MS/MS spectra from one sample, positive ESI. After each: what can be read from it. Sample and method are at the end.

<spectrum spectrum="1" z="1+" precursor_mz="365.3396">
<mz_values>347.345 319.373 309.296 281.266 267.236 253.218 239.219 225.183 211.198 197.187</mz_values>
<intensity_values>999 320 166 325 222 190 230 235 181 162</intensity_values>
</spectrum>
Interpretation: Composition C24H45O2+; not identified further. This scan alone may not settle the call. Much of the strong signal is not assigned to this ion. RT 2226 s.

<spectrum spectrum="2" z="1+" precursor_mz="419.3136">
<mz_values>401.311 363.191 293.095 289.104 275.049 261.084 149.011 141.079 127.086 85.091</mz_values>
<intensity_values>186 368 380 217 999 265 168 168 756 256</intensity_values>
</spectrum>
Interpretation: Tentative composition C26H43O4+. This scan alone may not settle the call. Much of the strong signal is not assigned to this ion. RT 2251 s.

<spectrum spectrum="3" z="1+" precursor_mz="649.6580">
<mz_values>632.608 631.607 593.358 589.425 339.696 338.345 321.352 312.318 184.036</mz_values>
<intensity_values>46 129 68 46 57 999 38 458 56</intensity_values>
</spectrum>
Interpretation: Tentative composition C42H85N2O2+. This scan alone may not settle the call. RT 2240 s.

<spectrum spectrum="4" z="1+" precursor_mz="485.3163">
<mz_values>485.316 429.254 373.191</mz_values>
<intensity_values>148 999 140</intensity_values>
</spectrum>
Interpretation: Tentative composition C30H46O3P+. Confidence 0.60. RT 2245 s.
Peak formulas, by exact mass: 485.316 = C30H46O3P+ (precursor) | 429.254 = C26H38O3P+ loss of C4H8 | 373.191 = C22H30O3P+ loss of C8H16

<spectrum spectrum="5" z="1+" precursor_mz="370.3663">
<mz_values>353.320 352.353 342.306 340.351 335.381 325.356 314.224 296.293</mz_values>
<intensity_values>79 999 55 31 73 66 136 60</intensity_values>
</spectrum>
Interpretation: Tentative composition C23H48NO2+. RT 2245 s.

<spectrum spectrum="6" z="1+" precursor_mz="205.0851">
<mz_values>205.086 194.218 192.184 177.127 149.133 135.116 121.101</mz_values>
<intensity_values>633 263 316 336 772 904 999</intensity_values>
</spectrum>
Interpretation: Composition C12H13O3+; not identified further. This scan alone may not settle the call. RT 2266 s.

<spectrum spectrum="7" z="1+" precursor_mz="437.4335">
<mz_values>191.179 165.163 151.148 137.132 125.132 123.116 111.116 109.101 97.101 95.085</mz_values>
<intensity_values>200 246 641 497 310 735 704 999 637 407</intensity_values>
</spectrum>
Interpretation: Likely formula C29H56O2 ([M+H]+, ion C29H57O2+). Confidence 0.86. RT 2258 s.
Peak formulas, by exact mass: 191.179 = C14H23+ | 165.163 = C12H21+ | 151.148 = C11H19+ | 137.132 = C10H17+ | 125.132 = C9H17+ | 123.116 = C9H15+ | 111.116 = C8H15+ | 109.101 = C8H13+ | 97.101 = C7H13+ | 95.085 = C7H11+

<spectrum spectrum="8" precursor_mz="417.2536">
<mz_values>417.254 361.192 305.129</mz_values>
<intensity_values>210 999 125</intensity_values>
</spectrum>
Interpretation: Likely formula C25H37O3P ([M+H]+, ion C25H38O3P+). Likely class: Benzene and substituted derivatives. This scan alone may not settle the call. Confidence 0.84. RT 2223 s.
Candidates for C25H37O3P [M+H]+, with the chance of each: 0.06 CC(C)(C)c1ccc(OP(C)(=O)Oc2ccc(C(C)(C)C)cc2C(C)(C)C)cc1 (in silico) | 0.04 Cc1ccc(OP(O)Oc2ccc(C(C)(C)C)cc2C(C)(C)C)c(C(C)(C)C)c1 | 0.03 Cc1cc(C(C)(C)C)ccc1OP(O)Oc1ccc(C(C)(C)C)cc1C(C)(C)C | 0.87 something else
Peak formulas, by exact mass: 417.254 = C25H38O3P+ (precursor) | 361.192 = C21H30O3P+ loss of C4H8 | 305.129 = C17H22O3P+ loss of C8H16

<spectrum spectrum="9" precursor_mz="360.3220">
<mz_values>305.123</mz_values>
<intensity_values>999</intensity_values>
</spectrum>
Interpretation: Composition C22H43NNaO+; not identified further. Another ion of the same compound would help confirm this. Much of the strong signal is not assigned to this ion. RT 2225 s.

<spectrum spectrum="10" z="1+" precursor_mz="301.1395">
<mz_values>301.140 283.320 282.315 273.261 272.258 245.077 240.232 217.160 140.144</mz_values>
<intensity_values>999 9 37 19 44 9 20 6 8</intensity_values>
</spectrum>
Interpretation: Tentative composition C16H22NaO4+. RT 2211 s.

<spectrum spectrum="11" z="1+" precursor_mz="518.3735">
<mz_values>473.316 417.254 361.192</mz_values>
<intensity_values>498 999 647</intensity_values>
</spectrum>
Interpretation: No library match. Formula candidates: C31H53NO3P+, score 0.23. Precursor loses C2H7N to 473.316. RT 2228 s.

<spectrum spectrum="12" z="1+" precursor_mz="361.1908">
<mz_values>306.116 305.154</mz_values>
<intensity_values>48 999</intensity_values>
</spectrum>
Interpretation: Tentative composition C20H26FN2O3+. Confidence 0.54. RT 2221 s.
Candidates for C20H25FN2O3 [M+H]+, with the chance of each: 0.36 Flobetapir, CNc1ccc(C=Cc2ccc(OCCOCCOCCF)nc2)cc1 | 0.64 something else
Peak formulas, by exact mass: 305.154 = C18H22FO3+ loss of C2H4N2

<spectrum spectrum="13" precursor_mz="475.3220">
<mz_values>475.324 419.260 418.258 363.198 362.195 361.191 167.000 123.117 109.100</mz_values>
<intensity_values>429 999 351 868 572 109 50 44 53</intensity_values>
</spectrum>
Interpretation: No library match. No confident formula. Precursor loses C4H8 to 419.260. Fragments with one fitting formula: 109.100 C8H13+. RT 2238 s.

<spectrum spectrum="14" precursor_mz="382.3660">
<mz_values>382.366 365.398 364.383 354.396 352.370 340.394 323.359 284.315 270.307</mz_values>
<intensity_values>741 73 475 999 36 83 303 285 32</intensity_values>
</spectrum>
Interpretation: Tentative composition C24H48NO2+. Much of the strong signal is not assigned to this ion. RT 2265 s.

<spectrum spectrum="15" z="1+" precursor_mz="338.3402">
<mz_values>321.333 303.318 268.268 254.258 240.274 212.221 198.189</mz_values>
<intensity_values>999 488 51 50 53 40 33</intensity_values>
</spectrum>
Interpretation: Tentative composition C22H44NO+. This scan alone may not settle the call. Much of the strong signal is not assigned to this ion. RT 2266 s.

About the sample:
Organism or sample type: Homo sapiens
Mass spectrometer: LTQ Orbitrap Velos
Study design: Primary human microvascular endothelial cells were infected with icMERS-CoV or mock-treated, and lipids were profiled over a 0 to 48 h time course. The design compares infected cells with time-matched mock controls to capture the host lipidome response.
Preparation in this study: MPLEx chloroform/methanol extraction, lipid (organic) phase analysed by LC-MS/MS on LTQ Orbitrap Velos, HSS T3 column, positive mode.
Treatment: mock infection
Time: 36 h
Extract: MPLEx chloroform phase (lipids)
Method: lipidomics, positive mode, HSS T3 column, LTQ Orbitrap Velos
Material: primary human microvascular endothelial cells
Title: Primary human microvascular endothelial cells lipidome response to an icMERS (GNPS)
